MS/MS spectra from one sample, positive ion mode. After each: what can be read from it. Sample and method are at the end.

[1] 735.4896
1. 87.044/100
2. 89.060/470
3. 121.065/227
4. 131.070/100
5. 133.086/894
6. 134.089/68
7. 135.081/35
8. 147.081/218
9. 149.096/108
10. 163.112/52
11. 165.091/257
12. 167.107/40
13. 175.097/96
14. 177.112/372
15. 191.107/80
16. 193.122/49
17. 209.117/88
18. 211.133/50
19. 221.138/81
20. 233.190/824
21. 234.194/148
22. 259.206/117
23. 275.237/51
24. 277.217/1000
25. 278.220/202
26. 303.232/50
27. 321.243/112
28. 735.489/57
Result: [M+H]+ of C38H70O13; a weak lead is CCCCCCCCc1ccc(OCCOCCOCCOCCOCCOCCOCCOCCOCCOCCOCCOCCO)cc1 or something close to it. Estimated probability 0.51. Retention 6.6 min.
Structure candidates for C38H70O13 [M+H]+, most likely first: CC(C)(C)CC(C)(C)c1ccc(OCCOCCOCCOCCOCCOCCOCCOCCOCCOCCOCCOCCO)cc1: 0.30; CCCCCCCCc1ccc(OCCOCCOCCOCCOCCOCCOCCOCCOCCOCCOCCOCCO)cc1: 0.16; none of these: 0.54
Peak formulas, by exact mass: 735.489 = precursor; 321.243 = C20H33O3+; 303.232 = C20H31O2+; 277.217 = C18H29O2+; 275.237 = C19H31O+; 259.206 = C18H27O+; 233.190 = C16H25O+; 221.138 = C10H21O5+; 211.133 = C12H19O3+; 209.117 = C12H17O3+; 193.122 = C12H17O2+; 191.107 = C12H15O2+; 177.112 = C8H17O4+; 175.097 = C8H15O4+; 167.107 = C10H15O2+; 165.091 = C10H13O2+; 163.112 = C11H15O+; 149.096 = C10H13O+; 147.081 = C10H11O+; 133.086 = C6H13O3+; 131.070 = C6H11O3+; 121.065 = C8H9O+; 89.060 = C4H9O2+; 87.044 = C4H7O2+

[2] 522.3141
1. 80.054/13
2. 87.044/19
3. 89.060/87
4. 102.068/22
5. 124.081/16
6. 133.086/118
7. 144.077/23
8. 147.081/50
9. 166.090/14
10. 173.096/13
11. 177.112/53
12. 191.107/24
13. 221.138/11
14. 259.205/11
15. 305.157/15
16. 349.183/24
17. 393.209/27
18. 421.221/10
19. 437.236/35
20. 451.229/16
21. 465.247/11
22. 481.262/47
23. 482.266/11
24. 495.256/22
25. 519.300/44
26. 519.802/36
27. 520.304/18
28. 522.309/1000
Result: Low-mass fragments fit 144.077 C5H10N3O2+, 133.086 C6H13O3+, 89.060 C4H9O2+, 87.044 C4H7O2+. Often a marker: 133.086 (polyethylene glycol unit), 89.060 (polyethylene glycol unit); isomers are possible. Retention 6.1 min.

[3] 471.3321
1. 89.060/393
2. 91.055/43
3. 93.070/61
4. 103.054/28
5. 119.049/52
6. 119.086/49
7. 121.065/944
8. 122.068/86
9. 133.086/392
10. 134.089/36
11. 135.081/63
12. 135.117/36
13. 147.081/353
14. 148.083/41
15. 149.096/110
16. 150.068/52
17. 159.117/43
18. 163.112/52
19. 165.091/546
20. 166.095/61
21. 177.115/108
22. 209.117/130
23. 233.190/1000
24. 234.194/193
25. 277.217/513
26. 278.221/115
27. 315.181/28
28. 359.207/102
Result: Tentatively CC(C)(C)CC(C)(C)c1ccc(OCCOCCOCCOCCOCCOCCO)cc1 (C26H46O7, [M+H]+). Likely class: Benzene and substituted derivatives. Estimated probability 0.64. Retention 6.6 min.
Structure candidates for C26H46O7 [M+H]+, most likely first: CC(C)(C)CC(C)(C)c1ccc(OCCOCCOCCOCCOCCOCCO)cc1: 0.64; none of these: 0.36
Peak formulas, by exact mass: 359.207 = C18H31O7+; 277.217 = C18H29O2+; 233.190 = C16H25O+; 209.117 = C12H17O3+; 165.091 = C10H13O2+; 163.112 = C11H15O+; 159.117 = C12H15+; 149.096 = C10H13O+; 147.081 = C10H11O+; 135.081 = C9H11O+; 121.065 = C8H9O+; 119.086 = C9H11+; 119.049 = C8H7O+; 93.070 = C7H9+; 91.055 = C7H7+

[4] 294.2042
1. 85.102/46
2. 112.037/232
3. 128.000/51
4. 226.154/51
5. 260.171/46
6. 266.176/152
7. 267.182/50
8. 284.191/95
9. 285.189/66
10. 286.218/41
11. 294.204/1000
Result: Likely N-Dodecanoyl-N-methylglycine, CCCCCCCCCCCC(=O)N(C)CC(=O)O or a close isomer (C15H29NO3, [M+Na]+). Retention 6.2 min.

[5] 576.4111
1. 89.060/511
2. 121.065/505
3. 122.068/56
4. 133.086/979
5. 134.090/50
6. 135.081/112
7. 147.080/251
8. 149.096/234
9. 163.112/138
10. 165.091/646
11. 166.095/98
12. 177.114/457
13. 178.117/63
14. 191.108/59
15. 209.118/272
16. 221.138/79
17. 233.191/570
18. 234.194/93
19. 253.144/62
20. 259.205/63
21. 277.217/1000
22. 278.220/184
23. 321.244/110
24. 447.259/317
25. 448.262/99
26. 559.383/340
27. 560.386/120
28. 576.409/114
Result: Tentatively Anapoe-X-114, CC(C)(C)CC(C)(C)c1ccc(OCCOCCOCCOCCOCCOCCOCCOCCO)cc1 (C30H54O9, [M+NH4]+). Estimated probability 0.59. Retention 6.7 min.
Structure candidates for C30H54O9 [M+NH4]+, most likely first: Anapoe-X-114, CC(C)(C)CC(C)(C)c1ccc(OCCOCCOCCOCCOCCOCCOCCOCCO)cc1: 0.59; none of these: 0.41
Peak formulas, by exact mass: 576.409 = precursor; 559.383 = C30H55O9+ (loss of NH3); 447.259 = C22H39O9+; 277.217 = C18H29O2+; 253.144 = C14H21O4+; 233.191 = C16H25O+; 221.138 = C10H21O5+; 209.118 = C12H17O3+; 191.108 = C12H15O2+; 165.091 = C10H13O2+; 163.112 = C11H15O+; 149.096 = C10H13O+; 147.080 = C10H11O+; 135.081 = C9H11O+; 133.086 = C6H13O3+; 121.065 = C8H9O+; 89.060 = C4H9O2+

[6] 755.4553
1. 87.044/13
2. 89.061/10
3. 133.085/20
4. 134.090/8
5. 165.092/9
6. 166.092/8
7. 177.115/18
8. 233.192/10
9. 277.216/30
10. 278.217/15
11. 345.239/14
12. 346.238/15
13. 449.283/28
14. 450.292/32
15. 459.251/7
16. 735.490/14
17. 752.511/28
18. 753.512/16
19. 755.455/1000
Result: Ion formula C38H68NaO13+; adduct and structure open. This ion alone may not settle the call. Retention 7.1 min.

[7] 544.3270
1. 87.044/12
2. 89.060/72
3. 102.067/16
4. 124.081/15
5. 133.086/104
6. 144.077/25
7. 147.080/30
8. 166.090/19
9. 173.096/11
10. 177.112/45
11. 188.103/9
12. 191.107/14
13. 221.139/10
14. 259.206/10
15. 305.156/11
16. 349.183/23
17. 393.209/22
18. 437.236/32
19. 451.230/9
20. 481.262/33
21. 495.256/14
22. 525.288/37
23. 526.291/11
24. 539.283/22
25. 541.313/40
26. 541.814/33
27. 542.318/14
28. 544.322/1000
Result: Low-mass fragments fit 144.077 C5H10N3O2+, 133.086 C6H13O3+, 89.060 C4H9O2+, 87.044 C4H7O2+. Often a marker: 133.086 (polyethylene glycol unit), 89.060 (polyethylene glycol unit); isomers are possible. Retention 6.1 min.

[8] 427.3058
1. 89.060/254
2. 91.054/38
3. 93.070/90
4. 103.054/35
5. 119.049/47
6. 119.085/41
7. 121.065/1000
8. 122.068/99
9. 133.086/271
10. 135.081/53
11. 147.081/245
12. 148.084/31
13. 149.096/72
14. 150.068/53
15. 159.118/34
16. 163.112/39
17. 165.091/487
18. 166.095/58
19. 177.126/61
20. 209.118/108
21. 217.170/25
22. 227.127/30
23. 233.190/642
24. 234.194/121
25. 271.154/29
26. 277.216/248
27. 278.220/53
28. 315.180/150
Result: Tentatively CC(C)(C)CC(C)(C)c1ccc(OCCOCCOCCOCCOCCO)cc1 (C24H42O6, [M+H]+). Likely class: Benzene and substituted derivatives. Estimated probability 0.65. Retention 6.6 min.
Structure candidates for C24H42O6 [M+H]+, most likely first: CC(C)(C)CC(C)(C)c1ccc(OCCOCCOCCOCCOCCO)cc1: 0.65; CCCCCC(C)(C)c1ccc(OCCOCCOCCOCCOCCO)cc1: 0.04; none of these: 0.31
Peak formulas, by exact mass: 315.180 = C16H27O6+; 277.216 = C18H29O2+; 233.190 = C16H25O+; 209.118 = C12H17O3+; 165.091 = C10H13O2+; 149.096 = C10H13O+; 147.081 = C10H11O+; 135.081 = C9H11O+; 121.065 = C8H9O+; 119.085 = C9H11+; 119.049 = C8H7O+; 93.070 = C7H9+

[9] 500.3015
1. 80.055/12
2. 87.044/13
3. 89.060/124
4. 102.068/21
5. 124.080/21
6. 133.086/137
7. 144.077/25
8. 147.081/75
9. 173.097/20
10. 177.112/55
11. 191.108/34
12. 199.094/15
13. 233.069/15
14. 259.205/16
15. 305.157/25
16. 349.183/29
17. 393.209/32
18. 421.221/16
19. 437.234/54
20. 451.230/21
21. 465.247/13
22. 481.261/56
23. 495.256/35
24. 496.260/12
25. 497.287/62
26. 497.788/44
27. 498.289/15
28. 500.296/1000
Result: Low-mass fragments fit 144.077 C5H10N3O2+, 133.086 C6H13O3+, 89.060 C4H9O2+, 87.044 C4H7O2+. Often a marker: 133.086 (polyethylene glycol unit), 89.060 (polyethylene glycol unit); isomers are possible. Retention 6.1 min.

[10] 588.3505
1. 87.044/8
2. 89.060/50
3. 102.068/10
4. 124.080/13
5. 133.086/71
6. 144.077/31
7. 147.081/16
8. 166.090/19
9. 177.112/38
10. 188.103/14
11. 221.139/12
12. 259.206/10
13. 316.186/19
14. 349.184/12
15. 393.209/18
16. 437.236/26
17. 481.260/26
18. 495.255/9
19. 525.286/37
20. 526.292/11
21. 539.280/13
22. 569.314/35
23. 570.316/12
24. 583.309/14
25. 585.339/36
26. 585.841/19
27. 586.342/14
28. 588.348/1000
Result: Low-mass fragments fit 144.077 C5H10N3O2+, 133.086 C6H13O3+, 89.060 C4H9O2+, 87.044 C4H7O2+. Often a marker: 133.086 (polyethylene glycol unit), 89.060 (polyethylene glycol unit); isomers are possible. Retention 6.2 min.

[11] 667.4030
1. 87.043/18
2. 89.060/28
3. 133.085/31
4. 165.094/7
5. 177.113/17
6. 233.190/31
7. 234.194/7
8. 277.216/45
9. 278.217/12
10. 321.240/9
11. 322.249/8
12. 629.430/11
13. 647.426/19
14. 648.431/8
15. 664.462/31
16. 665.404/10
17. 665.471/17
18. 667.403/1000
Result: Ion formula C34H60NaO11+; adduct and structure open. This ion alone may not settle the call. Retention 7.1 min.

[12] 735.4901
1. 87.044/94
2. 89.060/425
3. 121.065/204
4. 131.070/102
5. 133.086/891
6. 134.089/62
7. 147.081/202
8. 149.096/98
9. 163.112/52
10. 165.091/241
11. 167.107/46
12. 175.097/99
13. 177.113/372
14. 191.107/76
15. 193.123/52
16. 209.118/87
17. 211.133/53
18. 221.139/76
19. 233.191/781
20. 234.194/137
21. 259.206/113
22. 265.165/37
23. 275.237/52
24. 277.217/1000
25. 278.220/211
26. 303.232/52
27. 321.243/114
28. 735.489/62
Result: [M+H]+ of C38H70O13; a weak lead is CCCCCCCCc1ccc(OCCOCCOCCOCCOCCOCCOCCOCCOCCOCCOCCOCCO)cc1 or something close to it. Estimated probability 0.51. Retention 6.6 min.
Structure candidates for C38H70O13 [M+H]+, most likely first: CC(C)(C)CC(C)(C)c1ccc(OCCOCCOCCOCCOCCOCCOCCOCCOCCOCCOCCOCCO)cc1: 0.30; CCCCCCCCc1ccc(OCCOCCOCCOCCOCCOCCOCCOCCOCCOCCOCCOCCO)cc1: 0.16; none of these: 0.54
Peak formulas, by exact mass: 735.489 = precursor; 321.243 = C20H33O3+; 303.232 = C20H31O2+; 277.217 = C18H29O2+; 275.237 = C19H31O+; 259.206 = C18H27O+; 233.191 = C16H25O+; 221.139 = C10H21O5+; 211.133 = C12H19O3+; 209.118 = C12H17O3+; 193.123 = C12H17O2+; 191.107 = C12H15O2+; 177.113 = C8H17O4+; 175.097 = C8H15O4+; 167.107 = C10H15O2+; 165.091 = C10H13O2+; 163.112 = C11H15O+; 149.096 = C10H13O+; 147.081 = C10H11O+; 133.086 = C6H13O3+; 131.070 = C6H11O3+; 121.065 = C8H9O+; 89.060 = C4H9O2+; 87.044 = C4H7O2+

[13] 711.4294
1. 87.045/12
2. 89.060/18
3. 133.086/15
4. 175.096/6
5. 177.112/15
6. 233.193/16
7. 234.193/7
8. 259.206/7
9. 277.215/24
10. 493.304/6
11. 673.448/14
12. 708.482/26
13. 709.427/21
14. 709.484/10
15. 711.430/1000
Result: Best ion formula, uncertain: C36H64NaO12+. This ion alone may not settle the call. Retention 7.1 min.

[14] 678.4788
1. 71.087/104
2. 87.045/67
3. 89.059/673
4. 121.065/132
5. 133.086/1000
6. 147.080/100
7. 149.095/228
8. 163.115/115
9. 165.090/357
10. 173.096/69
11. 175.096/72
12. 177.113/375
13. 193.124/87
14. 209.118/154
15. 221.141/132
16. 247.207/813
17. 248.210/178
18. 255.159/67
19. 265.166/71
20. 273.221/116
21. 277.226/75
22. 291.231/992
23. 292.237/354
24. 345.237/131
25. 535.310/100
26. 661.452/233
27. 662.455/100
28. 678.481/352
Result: [M+NH4]+ of C35H64O11; a weak lead is CCCCCCCCCc1ccc(OCCOCCOCCOCCOCCOCCOCCOCCOCCOCCO)cc1 or something close to it. Estimated probability 0.51. Retention 7.0 min.
Structure candidates for C35H64O11 [M+NH4]+, most likely first: CCCCCCCCCc1ccc(OCCOCCOCCOCCOCCOCCOCCOCCOCCOCCO)cc1: 0.27; CCCCCCC(C)(C)c1ccc(OCCOCCOCCOCCOCCOCCOCCOCCOCCOCCO)cc1: 0.16; CC(C)CC(C)CC(C)c1ccc(OCCOCCOCCOCCOCCOCCOCCOCCOCCOCCO)cc1: 0.04; none of these: 0.53
Peak formulas, by exact mass: 678.481 = precursor; 661.452 = C35H65O11+ (loss of NH3); 535.310 = C26H47O11+; 291.231 = C19H31O2+; 273.221 = C19H29O+; 255.159 = C14H23O4+; 221.141 = C13H19NO2+•; 177.113 = C8H17O4+; 175.096 = C8H15O4+; 173.096 = C12H13O+; 165.090 = C10H13O2+; 147.080 = C10H11O+; 133.086 = C6H13O3+; 121.065 = C8H9O+; 89.059 = C4H9O2+; 87.045 = C4H7O2+

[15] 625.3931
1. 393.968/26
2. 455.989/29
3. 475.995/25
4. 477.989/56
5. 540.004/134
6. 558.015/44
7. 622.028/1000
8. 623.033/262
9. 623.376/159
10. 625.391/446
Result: Ion formula C32H58NaO10+; adduct and structure open. This ion alone may not settle the call. Much of the strong signal is not assigned to this ion. Retention 7.1 min.

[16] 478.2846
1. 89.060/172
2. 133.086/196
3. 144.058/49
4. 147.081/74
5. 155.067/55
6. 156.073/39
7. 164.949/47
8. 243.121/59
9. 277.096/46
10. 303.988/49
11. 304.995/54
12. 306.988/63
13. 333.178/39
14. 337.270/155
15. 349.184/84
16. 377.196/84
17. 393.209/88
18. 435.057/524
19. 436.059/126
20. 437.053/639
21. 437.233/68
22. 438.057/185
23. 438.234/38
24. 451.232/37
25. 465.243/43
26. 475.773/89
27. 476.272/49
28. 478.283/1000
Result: Low-mass fragments fit 133.086 C6H13O3+, 89.060 C4H9O2+. Often a marker: 133.086 (polyethylene glycol unit), 89.060 (polyethylene glycol unit); isomers are possible. Retention 6.2 min.

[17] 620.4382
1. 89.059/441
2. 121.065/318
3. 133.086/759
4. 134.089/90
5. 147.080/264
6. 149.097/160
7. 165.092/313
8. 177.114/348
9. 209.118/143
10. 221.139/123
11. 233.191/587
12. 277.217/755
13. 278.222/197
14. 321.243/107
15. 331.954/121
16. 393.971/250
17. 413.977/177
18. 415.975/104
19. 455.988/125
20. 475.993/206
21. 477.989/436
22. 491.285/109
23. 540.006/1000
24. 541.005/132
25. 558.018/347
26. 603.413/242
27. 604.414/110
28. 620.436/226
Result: Ion formula C32H62NO10+; adduct and structure open. Likely class: Benzene and substituted derivatives. Estimated probability 1.00. Retention 6.7 min.
Peak formulas, by exact mass: 620.436 = precursor; 491.285 = C24H43O10+; 321.243 = C20H33O3+; 277.217 = C18H29O2+; 233.191 = C16H25O+; 221.139 = C10H21O5+; 209.118 = C12H17O3+; 165.092 = C10H13O2+; 149.097 = C10H13O+; 147.080 = C10H11O+; 133.086 = C6H13O3+; 121.065 = C8H9O+; 89.059 = C4H9O2+

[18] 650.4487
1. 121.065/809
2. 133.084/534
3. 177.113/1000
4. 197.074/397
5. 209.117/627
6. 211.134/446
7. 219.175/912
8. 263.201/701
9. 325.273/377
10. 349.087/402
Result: [M+NH4]+ of C33H60O11; a weak lead is CCCCCCCCOc1ccc(COCCOCCOCCOCCOCCOCCOCCOCCOCCO)cc1 or something close to it. A better scan would help confirm this. Estimated probability 0.50. Retention 6.4 min.
Peak formulas, by exact mass: 263.201 = C17H27O2+; 219.175 = C15H23O+; 211.134 = C12H19O3+; 209.117 = C12H17O3+; 177.113 = C8H17O4+; 121.065 = C8H9O+

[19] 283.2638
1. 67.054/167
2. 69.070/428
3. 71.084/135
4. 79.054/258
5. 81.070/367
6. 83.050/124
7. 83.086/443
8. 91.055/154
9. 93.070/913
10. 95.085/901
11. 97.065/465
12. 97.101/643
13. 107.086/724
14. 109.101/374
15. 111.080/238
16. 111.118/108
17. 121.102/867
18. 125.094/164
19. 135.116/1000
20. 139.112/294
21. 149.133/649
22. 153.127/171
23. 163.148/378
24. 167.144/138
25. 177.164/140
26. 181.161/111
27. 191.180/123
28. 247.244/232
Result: C18H35O2+; most likely C18H34O2 as [M+H]+. No structure assigned. Likely class: Fatty Acyls. Estimated probability 0.86. Retention 7.0 min.
Peak formulas, by exact mass: 167.144 = C11H19O+; 153.127 = C10H17O+; 149.133 = C11H17+; 139.112 = C9H15O+; 135.116 = C10H15+; 121.102 = C9H13+; 111.118 = C8H15+; 111.080 = C7H11O+; 109.101 = C8H13+; 107.086 = C8H11+; 97.101 = C7H13+; 97.065 = C6H9O+; 95.085 = C7H11+; 93.070 = C7H9+; 83.086 = C6H11+; 83.050 = C5H7O+; 81.070 = C6H9+; 79.054 = C6H7+; 69.070 = C5H9+; 67.054 = C5H7+

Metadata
Organism: Homo sapiens
Mass spectrometer: maXis
Preparation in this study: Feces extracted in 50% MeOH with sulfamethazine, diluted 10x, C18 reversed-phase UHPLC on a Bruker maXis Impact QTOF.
Method: C18 RP-UHPLC, Bruker maXis Impact
Material: feces
Clinical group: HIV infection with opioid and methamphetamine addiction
Treatment: with buffer
Extract: 50% methanol
Data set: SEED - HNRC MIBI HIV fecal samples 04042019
Keywords: CMI, SEED, HIV, fecal, Human
